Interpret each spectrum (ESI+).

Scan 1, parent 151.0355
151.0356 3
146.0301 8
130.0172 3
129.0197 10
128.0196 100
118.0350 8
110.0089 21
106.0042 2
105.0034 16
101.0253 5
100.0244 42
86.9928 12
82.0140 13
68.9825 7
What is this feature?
Reads as magnesium adduct ion (MgC5H7N2O2+). Confidence 0.79. It comes off at 57 s.

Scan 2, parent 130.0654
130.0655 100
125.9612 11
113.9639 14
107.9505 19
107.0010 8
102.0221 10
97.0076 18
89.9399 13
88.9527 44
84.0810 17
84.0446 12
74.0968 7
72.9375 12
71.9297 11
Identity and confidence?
Best ion formula, uncertain: C9H8N+. May be an in-source fragment. Much of the strong signal is not assigned to this ion. It comes off at 63 s.

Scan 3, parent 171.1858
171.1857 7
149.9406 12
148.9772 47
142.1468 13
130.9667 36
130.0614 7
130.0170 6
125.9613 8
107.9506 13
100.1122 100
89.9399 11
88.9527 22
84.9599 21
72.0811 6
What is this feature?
Assigned ions: 100.1122 C6H14N+, 72.0811 C4H10N+. Best ion formula, uncertain: C10H23N2+. Much of the strong signal is not assigned to this ion. It comes off at 80 s.

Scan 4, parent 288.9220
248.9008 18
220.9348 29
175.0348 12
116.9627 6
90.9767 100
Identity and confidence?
Reads as inorganic or metal-containing ion. Confidence 0.80. It comes off at 92 s.

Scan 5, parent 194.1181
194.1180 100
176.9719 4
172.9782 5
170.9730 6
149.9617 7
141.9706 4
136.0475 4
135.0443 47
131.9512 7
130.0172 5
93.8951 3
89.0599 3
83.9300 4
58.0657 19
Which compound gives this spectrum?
Main product ions: 135.0443 C8H7O2+, 58.0657 C3H8N+. Best ion formula, uncertain: C11H16NO2+. Confidence 0.66. It comes off at 90 s.
Chance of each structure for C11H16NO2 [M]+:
- (3-carboxyphenyl)methyl-trimethylazanium, C[N+](C)(C)Cc1cccc(C(=O)O)c1 0.40
- (4-carboxyphenyl)methyl-trimethylazanium, C[N+](C)(C)Cc1ccc(C(=O)O)cc1 0.05
- other 0.55

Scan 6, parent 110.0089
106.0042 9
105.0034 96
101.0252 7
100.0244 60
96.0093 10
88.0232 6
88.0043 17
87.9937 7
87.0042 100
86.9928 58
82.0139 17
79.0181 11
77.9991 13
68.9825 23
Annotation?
Reads as magnesium adduct ion (MgC3H4NO2+). Confidence 0.96. It comes off at 69 s.

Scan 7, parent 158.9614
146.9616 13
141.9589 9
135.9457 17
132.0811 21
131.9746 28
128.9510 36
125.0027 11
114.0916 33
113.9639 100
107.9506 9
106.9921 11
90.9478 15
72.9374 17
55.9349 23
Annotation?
Reads as inorganic or metal-containing ion. Confidence 0.80. It comes off at 64 s.

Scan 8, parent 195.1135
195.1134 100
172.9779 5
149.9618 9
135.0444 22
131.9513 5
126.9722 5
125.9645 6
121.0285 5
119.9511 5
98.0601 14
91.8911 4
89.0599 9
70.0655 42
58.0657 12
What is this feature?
Fragments: 135.0444 C8H7O2+, 98.0601 C5H8NO+, 70.0655 C4H8N+, 58.0657 C3H8N+. [M+H]+ of C10H14N2O2; a weak lead is O=C1C2CCCN2C(=O)C2CCCN12 or something close to it. Confidence 0.58. It comes off at 53 s.
Chance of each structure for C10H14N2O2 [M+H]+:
- O=C1C2CCCN2C(=O)C2CCCN12 0.58
- C=CCC1NC(=O)C2CCCN2C1=O 0.03
- other 0.39

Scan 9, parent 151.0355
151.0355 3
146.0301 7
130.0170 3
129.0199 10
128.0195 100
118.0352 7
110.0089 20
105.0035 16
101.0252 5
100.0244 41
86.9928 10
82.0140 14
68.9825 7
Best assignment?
Reads as magnesium adduct ion (MgC5H7N2O2+). Confidence 0.79. It comes off at 88 s.

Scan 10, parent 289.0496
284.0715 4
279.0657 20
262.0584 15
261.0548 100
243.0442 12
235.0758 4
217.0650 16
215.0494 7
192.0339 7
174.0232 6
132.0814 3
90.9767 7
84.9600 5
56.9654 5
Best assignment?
Candidate ion formulas, none certain: C10H13N2O6S+, score 0.13. Losses from the precursor: CO to 261.0548, CH2O2 to 243.0442. It comes off at 66 s.

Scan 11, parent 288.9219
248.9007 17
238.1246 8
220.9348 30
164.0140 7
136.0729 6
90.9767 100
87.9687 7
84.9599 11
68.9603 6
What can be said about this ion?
Reads as inorganic or metal-containing ion. Confidence 0.80. It comes off at 53 s.

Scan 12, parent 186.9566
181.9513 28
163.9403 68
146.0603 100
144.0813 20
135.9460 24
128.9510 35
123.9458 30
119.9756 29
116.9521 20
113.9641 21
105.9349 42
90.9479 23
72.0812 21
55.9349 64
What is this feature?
Reads as inorganic or metal-containing ion. Confidence 0.80. It comes off at 79 s.

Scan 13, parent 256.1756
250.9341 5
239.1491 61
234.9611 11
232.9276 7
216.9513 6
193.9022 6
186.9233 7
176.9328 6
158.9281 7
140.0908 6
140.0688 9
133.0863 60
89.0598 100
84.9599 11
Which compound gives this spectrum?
Fragments: 239.1491 C10H23O6+, 133.0863 C6H13O3+, 89.0598 C4H9O2+. [M+NH4]+ of C10H22O6, probably pentaethylene glycol, OCCOCCOCCOCCOCCO. Confidence 0.80. It comes off at 59 s.
Chance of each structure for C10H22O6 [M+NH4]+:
- pentaethylene glycol, OCCOCCOCCOCCOCCO 0.80
- other 0.20

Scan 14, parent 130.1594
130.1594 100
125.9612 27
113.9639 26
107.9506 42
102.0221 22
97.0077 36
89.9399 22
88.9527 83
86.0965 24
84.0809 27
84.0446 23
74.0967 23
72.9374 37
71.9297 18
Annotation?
Best ion formula, uncertain: C8H20N+. A better scan would help confirm this. Much of the strong signal is not assigned to this ion. It comes off at 85 s.

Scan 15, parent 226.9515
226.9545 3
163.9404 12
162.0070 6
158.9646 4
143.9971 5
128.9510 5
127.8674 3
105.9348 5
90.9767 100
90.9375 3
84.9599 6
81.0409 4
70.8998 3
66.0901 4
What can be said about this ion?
Reads as inorganic or metal-containing ion. Confidence 0.80. It comes off at 60 s.

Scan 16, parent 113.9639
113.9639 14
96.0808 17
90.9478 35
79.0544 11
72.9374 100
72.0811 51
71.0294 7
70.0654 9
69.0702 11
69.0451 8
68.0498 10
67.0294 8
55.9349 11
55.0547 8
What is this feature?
Reads as iron adduct ion (FeC2H4NO+). A better scan would help confirm this. Confidence 0.95. It comes off at 88 s.

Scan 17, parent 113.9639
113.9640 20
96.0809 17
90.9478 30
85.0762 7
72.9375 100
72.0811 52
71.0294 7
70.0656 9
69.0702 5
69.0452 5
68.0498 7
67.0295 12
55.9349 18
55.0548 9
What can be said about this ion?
Reads as iron adduct ion (FeC2H4NO+). A better scan would help confirm this. Confidence 0.95. It comes off at 54 s.

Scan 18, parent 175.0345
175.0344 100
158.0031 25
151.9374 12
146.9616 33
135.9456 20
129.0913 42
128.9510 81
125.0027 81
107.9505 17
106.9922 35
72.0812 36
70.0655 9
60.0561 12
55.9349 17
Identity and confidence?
Unknown. It comes off at 69 s.

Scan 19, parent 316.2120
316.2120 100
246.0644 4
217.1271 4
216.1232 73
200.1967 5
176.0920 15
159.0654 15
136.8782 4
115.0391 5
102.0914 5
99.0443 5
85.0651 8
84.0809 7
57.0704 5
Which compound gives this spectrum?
Fragments: 216.1232 C10H18NO4+, 176.0920 C7H14NO4+. [M+H]+ of C16H29NO5; best candidate, uncertain: COC(=O)CCC(=O)OCCN1C(C)(C)CC(O)CC1(C)C. Confidence 0.63. It comes off at 93 s.
Chance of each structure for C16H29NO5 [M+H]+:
- COC(=O)CCC(=O)OCCN1C(C)(C)CC(O)CC1(C)C 0.63
- C=C(CC(=O)OC)OOCCN1C(C)(C)CC(O)CC1(C)C 0.06
- COC(=O)CCC(=O)OCCN1C(C)(C)CCC(O)C1(C)C 0.03
- other 0.28

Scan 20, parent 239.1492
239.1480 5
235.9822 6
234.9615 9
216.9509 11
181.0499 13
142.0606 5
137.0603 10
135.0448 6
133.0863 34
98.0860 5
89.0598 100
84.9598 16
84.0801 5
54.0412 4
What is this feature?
Fragment formulas: 137.0603 C8H9O2+, 133.0863 C6H13O3+, 89.0598 C4H9O2+. [M+H]+ of C10H22O6, probably pentaethylene glycol, OCCOCCOCCOCCOCCO. Confidence 0.83. It comes off at 58 s.
Chance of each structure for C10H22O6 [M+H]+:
- pentaethylene glycol, OCCOCCOCCOCCOCCO 0.83
- other 0.17

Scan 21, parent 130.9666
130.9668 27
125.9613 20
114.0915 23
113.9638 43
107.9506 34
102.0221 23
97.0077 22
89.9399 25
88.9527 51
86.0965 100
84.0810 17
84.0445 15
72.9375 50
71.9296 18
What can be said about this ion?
Reads as iron adduct ion (FeC2H5NO2+). Confidence 0.97. It comes off at 94 s.

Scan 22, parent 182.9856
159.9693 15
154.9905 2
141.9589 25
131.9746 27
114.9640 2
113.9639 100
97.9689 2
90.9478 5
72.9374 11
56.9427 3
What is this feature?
Reads as inorganic or metal-containing ion. Confidence 0.80. It comes off at 59 s.

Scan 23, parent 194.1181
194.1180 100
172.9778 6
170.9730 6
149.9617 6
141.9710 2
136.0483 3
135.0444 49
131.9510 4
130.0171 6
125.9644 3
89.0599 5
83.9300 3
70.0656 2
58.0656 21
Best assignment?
Fragments: 135.0444 C8H7O2+, 70.0656 C4H8N+, 58.0656 C3H8N+. Best ion formula, uncertain: C11H16NO2+. Confidence 0.66. It comes off at 58 s.
Chance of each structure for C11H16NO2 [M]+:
- (3-carboxyphenyl)methyl-trimethylazanium, C[N+](C)(C)Cc1cccc(C(=O)O)c1 0.40
- (4-carboxyphenyl)methyl-trimethylazanium, C[N+](C)(C)Cc1ccc(C(=O)O)cc1 0.05
- other 0.55

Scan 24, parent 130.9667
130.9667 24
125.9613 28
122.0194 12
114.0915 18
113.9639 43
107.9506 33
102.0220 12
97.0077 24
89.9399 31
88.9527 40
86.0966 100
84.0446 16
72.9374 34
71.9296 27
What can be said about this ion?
Reads as iron adduct ion (FeC2H5NO2+). Confidence 0.97. It comes off at 71 s.

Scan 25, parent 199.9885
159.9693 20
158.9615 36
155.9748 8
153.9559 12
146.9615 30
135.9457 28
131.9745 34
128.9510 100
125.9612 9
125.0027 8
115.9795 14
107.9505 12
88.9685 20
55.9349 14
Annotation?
Reads as inorganic or metal-containing ion. Confidence 0.80. It comes off at 93 s.

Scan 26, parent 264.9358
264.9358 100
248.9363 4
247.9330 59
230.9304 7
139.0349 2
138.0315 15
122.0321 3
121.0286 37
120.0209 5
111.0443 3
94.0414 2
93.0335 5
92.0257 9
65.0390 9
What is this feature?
No confident match or formula. It comes off at 72 s.

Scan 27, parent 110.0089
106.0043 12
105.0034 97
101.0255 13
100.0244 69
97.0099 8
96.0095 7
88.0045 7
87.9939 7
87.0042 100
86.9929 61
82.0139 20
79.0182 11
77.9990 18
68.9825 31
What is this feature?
Reads as magnesium adduct ion (MgC3H4NO2+). Confidence 0.96. It comes off at 89 s.

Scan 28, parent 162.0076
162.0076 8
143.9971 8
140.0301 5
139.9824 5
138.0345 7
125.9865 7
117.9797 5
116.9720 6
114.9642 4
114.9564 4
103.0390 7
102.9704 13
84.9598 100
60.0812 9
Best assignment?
Reads as inorganic or metal-containing ion. Confidence 0.80. It comes off at 53 s.

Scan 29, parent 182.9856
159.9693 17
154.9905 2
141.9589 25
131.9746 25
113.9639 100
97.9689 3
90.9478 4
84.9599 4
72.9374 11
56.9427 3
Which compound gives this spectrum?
Reads as inorganic or metal-containing ion. Confidence 0.80. It comes off at 100 s.

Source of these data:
Species: Homo sapiens
Mass spectrometer: Q Exactive
Material: serum
Data set: U19 T1000 Serum Untargeted Metabolomics
